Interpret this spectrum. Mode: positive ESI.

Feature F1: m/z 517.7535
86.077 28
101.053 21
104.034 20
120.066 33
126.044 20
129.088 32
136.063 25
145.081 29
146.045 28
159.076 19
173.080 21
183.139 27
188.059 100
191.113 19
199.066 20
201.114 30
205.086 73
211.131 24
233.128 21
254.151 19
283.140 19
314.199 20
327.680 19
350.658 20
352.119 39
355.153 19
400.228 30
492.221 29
No confident formula. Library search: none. tR 3.6 min.

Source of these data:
Sample origin: Homo sapiens
Instrument: maXis
Study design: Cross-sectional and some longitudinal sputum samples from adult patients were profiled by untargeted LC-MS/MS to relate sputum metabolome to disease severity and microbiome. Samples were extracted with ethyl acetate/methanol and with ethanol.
Run details: material: sputum; method: C18 reversed-phase, positive ESI, maXis qTOF
Study: Cross Sectional CF Sputum Samples
Keywords: cystic fibrosis, sputum
MassIVE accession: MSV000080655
